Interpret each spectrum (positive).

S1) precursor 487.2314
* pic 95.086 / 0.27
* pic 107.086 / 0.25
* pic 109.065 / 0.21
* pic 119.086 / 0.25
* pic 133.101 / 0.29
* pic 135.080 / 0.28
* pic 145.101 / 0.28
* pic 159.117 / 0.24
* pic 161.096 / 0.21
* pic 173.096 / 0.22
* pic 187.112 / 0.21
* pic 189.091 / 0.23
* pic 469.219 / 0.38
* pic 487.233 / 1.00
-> Best ion formula, uncertain: C27H35O8+. Retention time: 7.1 min.
Peak formulas, by exact mass: m/z 95.086 C7H11+ | m/z 107.086 C8H11+ | m/z 109.065 C7H9O+ | m/z 119.086 C9H11+ | m/z 159.117 C12H15+ | m/z 161.096 C11H13O+ | m/z 173.096 C12H13O+ | m/z 187.112 C13H15O+ | m/z 189.091 C12H13O2+ | m/z 487.233 precursor

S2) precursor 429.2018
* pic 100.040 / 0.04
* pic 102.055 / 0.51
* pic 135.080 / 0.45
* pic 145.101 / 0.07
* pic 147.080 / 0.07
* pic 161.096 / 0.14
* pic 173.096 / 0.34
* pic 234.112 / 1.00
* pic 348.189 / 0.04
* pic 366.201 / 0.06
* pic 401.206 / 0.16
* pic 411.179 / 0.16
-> Likely formula C23H28N2O6 ([M+H]+, ion C23H29N2O6+). Retention time: 7.1 min.
Chance of each structure for C23H28N2O6 [M+H]+: CC(C)(c1ccc(OCC(O)CNC=O)cc1)c1ccc(OCC2CNC(=O)O2)cc1 (in silico), p=0.15 | not listed, p=0.85
Peak formulas, by exact mass: m/z 100.040 C4H6NO2+ | m/z 102.055 C4H8NO2+ | m/z 147.080 C10H11O+ | m/z 161.096 C11H13O+ | m/z 173.096 C12H13O+ | m/z 234.112 C13H16NO3+

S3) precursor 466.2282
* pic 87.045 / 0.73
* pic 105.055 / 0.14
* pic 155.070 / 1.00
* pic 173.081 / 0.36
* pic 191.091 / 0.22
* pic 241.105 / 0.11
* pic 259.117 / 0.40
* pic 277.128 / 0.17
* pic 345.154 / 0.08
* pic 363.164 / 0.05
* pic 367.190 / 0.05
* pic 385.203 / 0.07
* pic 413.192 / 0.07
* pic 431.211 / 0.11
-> Likely CC(O)CC(=O)OC(C)CC(=O)OC(C)CC(=O)OC(C)CC(=O)OC(C)CC(=O)O (C20H32O11, [M+NH4]+). Retention time: 7.1 min.
Chance of each structure for C20H32O11 [M+NH4]+: CC(O)CC(=O)OC(C)CC(=O)OC(C)CC(=O)OC(C)CC(=O)OC(C)CC(=O)O, p=0.72 | not listed, p=0.28
Peak formulas, by exact mass: m/z 87.045 C4H7O2+ | m/z 105.055 C4H9O3+ | m/z 155.070 C8H11O3+ | m/z 173.081 C8H13O4+ | m/z 191.091 C8H15O5+ | m/z 259.117 C12H19O6+ | m/z 277.128 C12H21O7+ | m/z 345.154 C16H25O8+

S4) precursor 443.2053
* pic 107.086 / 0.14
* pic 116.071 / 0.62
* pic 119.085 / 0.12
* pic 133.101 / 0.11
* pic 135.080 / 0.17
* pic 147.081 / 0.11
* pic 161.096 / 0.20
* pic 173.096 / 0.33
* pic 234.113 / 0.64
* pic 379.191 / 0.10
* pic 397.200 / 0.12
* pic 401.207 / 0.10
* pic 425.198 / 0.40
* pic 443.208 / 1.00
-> Best ion formula, uncertain: C25H31O7+. Retention time: 7.1 min.
Peak formulas, by exact mass: m/z 107.086 C8H11+ | m/z 119.085 C9H11+ | m/z 147.081 C10H11O+ | m/z 161.096 C11H13O+ | m/z 173.096 C12H13O+ | m/z 379.191 C24H27O4+ loss of CH2O2 + H2O | m/z 443.208 precursor

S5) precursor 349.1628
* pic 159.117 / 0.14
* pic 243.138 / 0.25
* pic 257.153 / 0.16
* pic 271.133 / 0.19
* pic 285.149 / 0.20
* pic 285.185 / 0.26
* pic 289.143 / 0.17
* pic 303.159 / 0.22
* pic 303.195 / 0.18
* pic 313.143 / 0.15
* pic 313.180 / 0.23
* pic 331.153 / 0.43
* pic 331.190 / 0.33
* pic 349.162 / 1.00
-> Losses from the precursor: H2O to 331.153, CH2O2 to 303.159, C2H4O2 to 289.143, CH2O2 + H2O to 285.149. Small ions: 159.117 C12H15+. Retention time: 7.0 min.

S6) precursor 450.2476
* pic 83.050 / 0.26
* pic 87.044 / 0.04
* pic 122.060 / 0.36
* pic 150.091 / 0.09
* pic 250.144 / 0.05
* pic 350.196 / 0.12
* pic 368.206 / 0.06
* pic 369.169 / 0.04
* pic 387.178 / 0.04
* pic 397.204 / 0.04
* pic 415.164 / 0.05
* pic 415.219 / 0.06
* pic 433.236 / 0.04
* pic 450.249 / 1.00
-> Best ion formula, uncertain: C24H36NO7+. Another ion of the same compound would help confirm this. Retention time: 7.1 min.
Peak formulas, by exact mass: m/z 83.050 C5H7O+ | m/z 87.044 C4H7O2+ | m/z 150.091 C9H12NO+ | m/z 250.144 C14H20NO3+ | m/z 350.196 C19H28NO5+ | m/z 450.249 precursor

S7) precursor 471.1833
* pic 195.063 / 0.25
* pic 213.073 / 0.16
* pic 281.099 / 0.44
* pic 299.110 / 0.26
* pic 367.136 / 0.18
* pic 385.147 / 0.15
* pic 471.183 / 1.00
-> Likely CC(O)CC(=O)OC(C)CC(=O)OC(C)CC(=O)OC(C)CC(=O)OC(C)CC(=O)O (C20H32O11, [M+Na]+). Retention time: 7.1 min.
Chance of each structure for C20H32O11 [M+Na]+: CC(O)CC(=O)OC(C)CC(=O)OC(C)CC(=O)OC(C)CC(=O)OC(C)CC(=O)O, p=0.77 | not listed, p=0.23
Peak formulas, by exact mass: m/z 195.063 C8H12NaO4+ | m/z 213.073 C8H14NaO5+ | m/z 281.099 C12H18NaO6+ | m/z 299.110 C12H20NaO7+ | m/z 367.136 C16H24NaO8+ | m/z 385.147 C16H26NaO9+ loss of C4H6O2 | m/z 471.183 precursor

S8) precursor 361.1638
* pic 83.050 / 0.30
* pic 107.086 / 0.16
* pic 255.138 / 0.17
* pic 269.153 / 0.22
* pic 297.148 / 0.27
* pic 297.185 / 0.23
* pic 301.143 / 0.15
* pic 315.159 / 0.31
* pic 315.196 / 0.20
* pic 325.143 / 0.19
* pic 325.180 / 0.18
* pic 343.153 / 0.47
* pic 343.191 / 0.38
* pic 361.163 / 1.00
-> Losses from the precursor: 2 H2O to 325.143, CH2O2 to 315.159, C2H4O2 to 301.143, CH2O2 + H2O to 297.148. Small ions: 107.086 C8H11+, 83.050 C5H7O+. Retention time: 7.1 min.

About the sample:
Source given for the study: environmental samples
MS platform: Q Exactive
Preparation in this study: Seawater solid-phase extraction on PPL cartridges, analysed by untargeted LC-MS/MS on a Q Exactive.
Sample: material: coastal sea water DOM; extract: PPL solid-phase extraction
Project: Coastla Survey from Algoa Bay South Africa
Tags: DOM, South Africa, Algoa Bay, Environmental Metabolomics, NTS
